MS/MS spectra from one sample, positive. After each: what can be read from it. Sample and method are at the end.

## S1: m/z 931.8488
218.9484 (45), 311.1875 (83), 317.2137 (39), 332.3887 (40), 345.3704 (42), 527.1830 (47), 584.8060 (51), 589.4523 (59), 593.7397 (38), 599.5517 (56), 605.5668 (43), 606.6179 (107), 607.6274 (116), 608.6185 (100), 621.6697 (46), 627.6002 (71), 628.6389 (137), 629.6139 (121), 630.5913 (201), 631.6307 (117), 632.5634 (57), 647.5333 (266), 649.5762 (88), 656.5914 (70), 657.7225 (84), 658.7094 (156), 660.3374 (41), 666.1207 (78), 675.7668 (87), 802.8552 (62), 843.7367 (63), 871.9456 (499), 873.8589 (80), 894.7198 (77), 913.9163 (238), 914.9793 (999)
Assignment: Tentative composition C58H111N2O6+. Another ion of the same compound would help confirm this. RT 28.5 min.

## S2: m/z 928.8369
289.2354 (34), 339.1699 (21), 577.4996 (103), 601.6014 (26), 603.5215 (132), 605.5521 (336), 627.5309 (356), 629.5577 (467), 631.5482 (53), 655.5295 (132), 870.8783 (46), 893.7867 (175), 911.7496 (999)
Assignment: The ion is C59H110NO6+. This scan alone may not settle the call. RT 28.4 min.

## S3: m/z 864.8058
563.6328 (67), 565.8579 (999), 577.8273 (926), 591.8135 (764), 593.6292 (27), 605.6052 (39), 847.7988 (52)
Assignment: Tentative composition C54H106NO6+. Some main peaks are unassigned, so the spectrum may be mixed. RT 28.4 min.

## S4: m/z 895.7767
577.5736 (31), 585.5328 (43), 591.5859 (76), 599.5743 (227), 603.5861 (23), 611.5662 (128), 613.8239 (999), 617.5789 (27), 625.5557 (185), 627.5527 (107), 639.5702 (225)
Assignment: The ion is C56H104NaO6+. This scan alone may not settle the call. RT 28.5 min.

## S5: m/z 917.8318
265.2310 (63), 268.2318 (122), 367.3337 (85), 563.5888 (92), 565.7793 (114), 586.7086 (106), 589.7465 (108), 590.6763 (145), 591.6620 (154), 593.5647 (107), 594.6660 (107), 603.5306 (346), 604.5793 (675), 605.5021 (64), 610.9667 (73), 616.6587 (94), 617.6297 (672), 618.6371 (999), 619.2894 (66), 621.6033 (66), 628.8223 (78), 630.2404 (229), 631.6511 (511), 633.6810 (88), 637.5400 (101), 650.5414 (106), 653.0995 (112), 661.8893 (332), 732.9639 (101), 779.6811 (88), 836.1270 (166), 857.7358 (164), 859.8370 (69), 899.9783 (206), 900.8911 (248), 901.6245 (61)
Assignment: Tentative composition C57H109N2O6+. Another ion of the same compound would help confirm this. RT 28.4 min.

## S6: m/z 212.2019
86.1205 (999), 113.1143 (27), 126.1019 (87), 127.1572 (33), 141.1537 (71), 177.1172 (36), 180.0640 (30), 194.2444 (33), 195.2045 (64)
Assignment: Tentative composition C13H26NO+. Some main peaks are unassigned, so the spectrum may be mixed. RT 28.4 min.

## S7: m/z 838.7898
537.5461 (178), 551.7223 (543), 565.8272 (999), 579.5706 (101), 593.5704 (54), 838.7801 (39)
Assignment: Tentative composition C52H104NO6+. Some main peaks are unassigned, so the spectrum may be mixed. RT 28.4 min.

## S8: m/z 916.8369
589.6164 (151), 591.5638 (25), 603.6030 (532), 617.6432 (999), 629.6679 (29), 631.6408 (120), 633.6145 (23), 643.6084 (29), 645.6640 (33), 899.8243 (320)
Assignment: Tentative composition C58H110NO6+. RT 28.5 min.

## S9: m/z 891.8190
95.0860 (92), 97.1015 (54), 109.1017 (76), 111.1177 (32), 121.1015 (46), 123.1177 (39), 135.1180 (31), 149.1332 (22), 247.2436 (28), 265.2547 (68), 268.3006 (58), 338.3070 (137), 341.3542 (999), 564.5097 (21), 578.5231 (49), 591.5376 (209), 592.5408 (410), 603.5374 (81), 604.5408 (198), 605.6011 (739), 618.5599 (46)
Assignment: Small ions: 109.1017 C8H13+, 97.1015 C7H13+, 95.0860 C7H11+. Formula: undetermined. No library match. RT 28.4 min.

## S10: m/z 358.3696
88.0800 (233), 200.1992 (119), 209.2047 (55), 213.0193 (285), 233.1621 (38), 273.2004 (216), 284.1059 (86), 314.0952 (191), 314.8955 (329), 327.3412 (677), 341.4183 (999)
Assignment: Tentative composition C22H48NO2+. Some main peaks are unassigned, so the spectrum may be mixed. RT 28.4 min.

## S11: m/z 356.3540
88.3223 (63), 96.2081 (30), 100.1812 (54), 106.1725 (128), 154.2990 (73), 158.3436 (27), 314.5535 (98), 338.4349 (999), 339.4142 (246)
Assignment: The ion is C22H46NO2+. This scan alone may not settle the call. Some main peaks are unassigned, so the spectrum may be mixed. RT 28.4 min.

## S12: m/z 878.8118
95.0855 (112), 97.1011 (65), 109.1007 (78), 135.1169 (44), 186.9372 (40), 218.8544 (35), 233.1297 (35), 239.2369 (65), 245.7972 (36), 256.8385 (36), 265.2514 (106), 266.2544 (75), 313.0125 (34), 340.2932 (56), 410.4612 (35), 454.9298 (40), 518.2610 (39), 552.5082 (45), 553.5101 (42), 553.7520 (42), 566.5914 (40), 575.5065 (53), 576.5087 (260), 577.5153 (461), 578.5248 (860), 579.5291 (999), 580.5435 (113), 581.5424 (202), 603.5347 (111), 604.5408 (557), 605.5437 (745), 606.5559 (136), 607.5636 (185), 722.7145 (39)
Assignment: Tentative composition C55H106NO6+. What was isolated is the M+2 isotope of that ion. RT 28.4 min.

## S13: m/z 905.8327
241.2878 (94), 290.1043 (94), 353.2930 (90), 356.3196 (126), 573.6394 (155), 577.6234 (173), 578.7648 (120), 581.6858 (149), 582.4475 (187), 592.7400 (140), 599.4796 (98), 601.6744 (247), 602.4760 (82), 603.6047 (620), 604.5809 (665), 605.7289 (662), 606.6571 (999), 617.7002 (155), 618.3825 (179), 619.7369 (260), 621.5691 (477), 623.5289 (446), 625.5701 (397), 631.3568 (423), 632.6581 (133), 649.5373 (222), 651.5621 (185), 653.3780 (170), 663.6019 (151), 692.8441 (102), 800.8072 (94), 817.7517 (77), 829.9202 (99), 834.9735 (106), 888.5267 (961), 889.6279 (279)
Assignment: Tentative composition C56H109N2O6+. Another ion of the same compound would help confirm this. RT 28.5 min.

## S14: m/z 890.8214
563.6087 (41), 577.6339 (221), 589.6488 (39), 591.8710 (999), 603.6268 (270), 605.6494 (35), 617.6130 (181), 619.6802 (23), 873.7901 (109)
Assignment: Tentative composition C56H108NO6+. This scan alone may not settle the call. Some main peaks are unassigned, so the spectrum may be mixed. RT 28.4 min.

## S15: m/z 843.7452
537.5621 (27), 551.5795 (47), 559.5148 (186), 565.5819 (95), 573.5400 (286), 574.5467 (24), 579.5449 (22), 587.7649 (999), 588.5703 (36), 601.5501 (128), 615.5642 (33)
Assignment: The ion is C52H100NaO6+. This scan alone may not settle the call. Some main peaks are unassigned, so the spectrum may be mixed. RT 28.5 min.

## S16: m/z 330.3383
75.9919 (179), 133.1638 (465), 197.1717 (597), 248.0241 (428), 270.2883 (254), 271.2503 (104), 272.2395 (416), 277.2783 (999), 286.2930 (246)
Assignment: The ion is C20H44NO2+. Some main peaks are unassigned, so the spectrum may be mixed. RT 28.4 min.

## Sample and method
Organism or sample type: Homo sapiens
Instrument: LTQ Orbitrap Velos
Study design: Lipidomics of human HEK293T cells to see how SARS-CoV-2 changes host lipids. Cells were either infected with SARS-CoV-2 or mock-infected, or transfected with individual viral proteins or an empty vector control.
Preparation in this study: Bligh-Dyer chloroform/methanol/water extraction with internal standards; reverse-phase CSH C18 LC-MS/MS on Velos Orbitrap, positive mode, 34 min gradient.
This injection: material: cells; treatment: viral protein NSP11 plasmid; time: 48 h; strain: HEK293T
Data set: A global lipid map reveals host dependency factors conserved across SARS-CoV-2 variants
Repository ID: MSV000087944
